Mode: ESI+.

{"title": "F1", "selected_ion_mz": 728.4570, "charge": "1+", "x": [81.0705, 83.0861, 89.0602, 93.0713, 95.0860, 97.1016, 107.0859, 109.1015, 125.0962, 133.0860, 189.1119, 227.1275, 293.2105, 728.4619], "RelativeIntensity": [34, 40, 88, 27, 42, 44, 33, 48, 73, 59, 53, 100, 43, 27], "annotation": ["C6H9+", "C6H11+", "C4H9O2+", "", "C7H11+", "C7H13+", "C8H11+", "C8H13+", "", "C6H13O3+", "C9H17O4+", "C12H19O4+", "C18H29O3+", "C38H66NO12+ (precursor)"]}
Ion formula probably C38H66NO12+. Estimated probability 0.79. Elutes at 326 s.

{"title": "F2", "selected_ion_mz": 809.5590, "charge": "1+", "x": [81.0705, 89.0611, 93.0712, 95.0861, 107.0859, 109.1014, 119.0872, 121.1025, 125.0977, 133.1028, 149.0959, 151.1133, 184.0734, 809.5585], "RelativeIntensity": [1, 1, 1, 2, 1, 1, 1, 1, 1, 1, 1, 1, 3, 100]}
Low-mass fragments fit 109.1014 C8H13+, 107.0859 C8H11+, 95.0861 C7H11+, 81.0705 C6H9+. Elutes at 343 s.

{"title": "F3", "selected_ion_mz": 656.5329, "charge": "1+", "x": [81.0705, 83.0860, 85.1017, 87.0446, 89.0602, 95.0860, 97.1015, 109.1015, 117.0912, 125.0962, 133.0860, 177.1121, 576.4155, 656.5311], "RelativeIntensity": [11, 9, 19, 14, 100, 11, 9, 9, 10, 9, 64, 23, 11, 27], "annotation": ["C6H9+", "C6H11+", "C6H13+", "C4H7O2+", "", "C7H11+", "C7H13+", "C8H13+", "C6H13O2+", "", "", "", "", "C34H74NO10+ (precursor)"]}
Ion C34H74NO10+, likely [M+NH4]+ of C34H70O10; structure open. Likely class: Organooxygen compounds. Estimated probability 0.89. Elutes at 346 s.
Chance of each structure for C34H70O10 [M+NH4]+: CCCCCCCCCCCCCCCCOCCOCCOCCOCCOCCOCCOCCOCCOCCO, p=46%; not listed, p=54%

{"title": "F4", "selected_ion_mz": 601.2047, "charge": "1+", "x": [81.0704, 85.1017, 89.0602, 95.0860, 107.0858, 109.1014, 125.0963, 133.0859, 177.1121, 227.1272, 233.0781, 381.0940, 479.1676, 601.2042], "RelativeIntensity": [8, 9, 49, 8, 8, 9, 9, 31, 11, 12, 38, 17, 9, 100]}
Low-mass fragments fit 133.0859 C6H13O3+, 109.1014 C8H13+, 107.0858 C8H11+, 95.0860 C7H11+, 89.0602 C4H9O2+, 85.1017 C6H13+, 81.0704 C6H9+. Elutes at 327 s.

{"title": "F5", "selected_ion_mz": 568.4782, "charge": "1+", "x": [85.1017, 87.0446, 89.0602, 90.0634, 97.1016, 117.0912, 133.0860, 134.0894, 177.1120, 285.2781, 327.2010, 523.4197, 524.4244, 568.4776], "RelativeIntensity": [16, 12, 100, 5, 6, 8, 68, 6, 22, 5, 13, 17, 7, 26], "annotation": ["C6H13+", "C4H7O2+", "", "", "C7H13+", "C6H13O2+", "", "", "", "C18H37O2+", "C14H31O8+", "C28H59O8+ (C2H7N lost)", "", "C30H66NO8+ (precursor)"]}
[M+NH4]+ of C30H62O8; a weak lead is CCCCCCCCCCCCCCCCOCCOCCOCCOCCOCCOCCOCCO or something close to it. Likely class: Organooxygen compounds. This scan alone may not settle the call. Estimated probability 0.62. Elutes at 347 s.
Chance of each structure for C30H62O8 [M+NH4]+: CCCCCCCCCCCCCCCCOCCOCCOCCOCCOCCOCCOCCO, p=62%; not listed, p=38%

{"title": "F6", "selected_ion_mz": 758.6033, "charge": "1+", "x": [81.0704, 83.0861, 85.0765, 85.1026, 87.0446, 89.0602, 95.0870, 97.1016, 125.0963, 133.0859, 177.1120, 189.1148, 227.1273, 758.5999], "RelativeIntensity": [16, 13, 12, 24, 19, 100, 15, 22, 18, 60, 24, 16, 26, 23], "annotation": ["C6H9+", "C6H11+", "", "", "C4H7O2+", "C4H9O2+", "", "C7H13+", "", "C6H13O3+", "C8H17O4+", "C12H15NO+•", "C12H19O4+", "C39H84NO12+ (precursor)"]}
Ion C39H84NO12+, likely [M+NH4]+ of C39H80O12; structure open. Likely class: Organooxygen compounds. Estimated probability 0.87. Elutes at 352 s.
Chance of each structure for C39H80O12 [M+NH4]+: CCCCCCCCCCCCOCC(C)OCC(C)OCC(C)OCC(C)OCC(C)OCCOCCOCCOCCOCCOCCO, p=8%; CCCCCCCCCCCCCCCCCOCCOCCOCCOCCOCCOCCOCCOCCOCCOCCOCCO, p=4%; not listed, p=88%

{"title": "F7", "selected_ion_mz": 596.2484, "charge": "1+", "x": [81.0704, 85.1017, 89.0602, 95.0860, 105.0338, 107.0858, 109.1014, 133.0860, 149.0596, 150.0629, 163.0752, 164.0787, 193.0859, 517.3708], "RelativeIntensity": [8, 10, 35, 10, 42, 8, 11, 24, 89, 9, 100, 12, 21, 22], "annotation": ["C6H9+", "C6H13+", "C4H9O2+", "C7H11+", "C7H5O+", "C8H11+", "C8H13+", "C6H13O3+", "C9H9O2+", "", "C10H11O2+", "", "C11H13O3+", ""]}
Ion formula probably C32H38NO10+. This spectrum alone may not be enough to confirm it. Estimated probability 0.56. Elutes at 327 s.

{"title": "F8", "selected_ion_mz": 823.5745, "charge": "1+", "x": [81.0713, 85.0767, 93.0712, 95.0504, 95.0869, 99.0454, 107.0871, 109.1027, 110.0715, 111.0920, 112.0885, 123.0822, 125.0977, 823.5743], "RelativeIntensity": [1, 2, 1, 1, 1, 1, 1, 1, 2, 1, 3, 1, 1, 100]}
Ion formula probably C41H84NaO14+. This ion alone may not settle the call. Elutes at 351 s.

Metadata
Species: Homo sapiens
MS platform: Q Exactive
Preparation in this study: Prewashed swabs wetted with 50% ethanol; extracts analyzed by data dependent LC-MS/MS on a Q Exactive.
Material: skin and surface swab
Extract: 50% ethanol swab
Dataset: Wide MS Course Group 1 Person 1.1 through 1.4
